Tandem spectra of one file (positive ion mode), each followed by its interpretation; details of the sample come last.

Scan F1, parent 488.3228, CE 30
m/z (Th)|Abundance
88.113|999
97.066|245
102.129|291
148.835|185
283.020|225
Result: Tentative formulas, best first: C25H46NO8+ (score 0.57, explains 69%). By mass alone: 102.129 C6H16N+, 97.066 C6H9O+, 88.113 C5H14N+. The spectrum may be mixed. Elutes at 4.7 min.

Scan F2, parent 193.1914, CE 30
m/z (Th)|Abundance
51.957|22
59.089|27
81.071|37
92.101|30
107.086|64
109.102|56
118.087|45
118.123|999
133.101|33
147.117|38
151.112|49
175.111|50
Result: By mass alone: 118.123 C6H16NO+. The spectrum may be mixed. Elutes at 4.8 min.

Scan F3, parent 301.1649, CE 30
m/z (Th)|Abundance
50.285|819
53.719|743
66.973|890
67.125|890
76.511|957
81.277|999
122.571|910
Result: Best ion formula, uncertain: C15H25O6+. Another ion of the same compound would help confirm this. Much of the strong signal is not assigned to this ion. Elutes at 4.8 min.

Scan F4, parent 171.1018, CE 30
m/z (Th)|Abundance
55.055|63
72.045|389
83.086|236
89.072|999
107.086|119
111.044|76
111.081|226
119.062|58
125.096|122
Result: Composition C9H15O3+; not identified further. Another ion of the same compound would help confirm this. The spectrum may be mixed. Elutes at 4.9 min.

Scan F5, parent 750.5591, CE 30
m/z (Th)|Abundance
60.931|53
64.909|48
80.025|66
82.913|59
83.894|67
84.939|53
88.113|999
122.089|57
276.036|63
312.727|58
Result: By mass alone: 88.113 C5H14N+, 80.025 C3H2N3+. Elutes at 4.7 min.

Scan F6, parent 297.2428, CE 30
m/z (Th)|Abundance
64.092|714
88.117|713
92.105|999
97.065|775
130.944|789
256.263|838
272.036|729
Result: Best ion formula, uncertain: C18H33O3+. Much of the strong signal is not assigned to this ion. The spectrum may be mixed. Elutes at 4.9 min.

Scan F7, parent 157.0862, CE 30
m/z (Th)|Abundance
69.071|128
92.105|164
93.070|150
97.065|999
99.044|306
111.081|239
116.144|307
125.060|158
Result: Ion C8H13O3+, likely [M+H]+ of C8H12O3; structure open. Elutes at 4.8 min.
Peaks:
125.060: C7H9O2+
111.081: C7H11O+
99.044: C5H7O2+
97.065: C6H9O+
93.070: C7H9+
69.071: C5H9+

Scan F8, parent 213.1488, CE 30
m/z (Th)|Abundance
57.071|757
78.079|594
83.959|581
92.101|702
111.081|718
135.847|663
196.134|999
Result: Best ion formula, uncertain: C12H21O3+. A better scan would help confirm this. Much of the strong signal is not assigned to this ion. The spectrum may be mixed. Elutes at 4.9 min.

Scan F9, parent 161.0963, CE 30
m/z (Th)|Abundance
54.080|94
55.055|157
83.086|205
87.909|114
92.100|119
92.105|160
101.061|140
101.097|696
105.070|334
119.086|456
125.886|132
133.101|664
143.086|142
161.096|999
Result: Composition C11H13O+; not identified further. Elutes at 4.7 min.
Peaks:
161.096: C11H13O+ (precursor)
143.086: C11H11+
133.101: C10H13+
119.086: C9H11+
105.070: C8H9+
55.055: C4H7+

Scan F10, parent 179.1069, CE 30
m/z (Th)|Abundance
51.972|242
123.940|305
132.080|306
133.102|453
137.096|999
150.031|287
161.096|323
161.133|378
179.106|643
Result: Precursor loses C2H2O to 137.096, CH2O2 to 133.102. By mass alone: 133.102 C10H13+. The spectrum may be mixed. Elutes at 5.0 min.

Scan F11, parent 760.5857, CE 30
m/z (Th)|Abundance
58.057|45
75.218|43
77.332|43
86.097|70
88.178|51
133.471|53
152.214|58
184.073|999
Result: Ion C42H83NO8P+, likely [M+H]+ of C42H82NO8P; structure open. Elutes at 4.8 min.
Peaks:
184.073: C5H15NO4P+
86.097: C5H12N+

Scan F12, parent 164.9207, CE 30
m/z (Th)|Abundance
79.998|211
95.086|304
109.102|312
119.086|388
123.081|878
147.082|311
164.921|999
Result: No annotation. The spectrum may be mixed. Elutes at 4.8 min.

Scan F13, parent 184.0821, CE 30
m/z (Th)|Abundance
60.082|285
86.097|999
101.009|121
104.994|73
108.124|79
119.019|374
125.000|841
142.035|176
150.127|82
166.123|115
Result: Not annotated. The spectrum may be mixed. Elutes at 5.0 min.

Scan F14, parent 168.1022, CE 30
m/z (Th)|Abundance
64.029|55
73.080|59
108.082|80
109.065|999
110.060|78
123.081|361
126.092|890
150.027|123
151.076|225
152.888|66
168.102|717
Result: Ion C9H14NO2+, likely [M+H]+ of C9H13NO2; structure open. Elutes at 4.9 min.
Candidates, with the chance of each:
Azaspirodecanedione, O=C1CC2(CCCC2)CC(=O)N1 as [M+H]+: 0.30
p-Tolyl acetate, CC(=O)Oc1ccc(C)cc1 as [M+NH4]+: 0.12
o-Tolyl acetate, CC(=O)Oc1ccccc1C as [M+NH4]+: 0.04
not listed: 0.54
Peaks:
168.102: C9H14NO2+ (precursor)
151.076: C9H11O2+
126.092: C7H12NO+
123.081: C8H11O+
110.060: C6H8NO+
109.065: C7H9O+
108.082: C7H10N+

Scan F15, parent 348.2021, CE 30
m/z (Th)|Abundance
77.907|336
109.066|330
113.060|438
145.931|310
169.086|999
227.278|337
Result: Best ion formula, uncertain: C16H30NO7+. This spectrum alone may not be enough to confirm it. Elutes at 4.7 min.
Peaks:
169.086: C9H13O3+
113.060: C6H9O2+
109.066: C7H9O+

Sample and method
Organism: Homo sapiens
Acquired on: Thermo Q Exactive Orbitrap
Extract: methanol
Material: melanoma cells
Method: positive ion mode, C18 reversed phase
Strain: A375
Run details: chromatography: Reversed phase; Phenomenex Kinetex C18 (30 x 2.1mm,1.7 um)
Project: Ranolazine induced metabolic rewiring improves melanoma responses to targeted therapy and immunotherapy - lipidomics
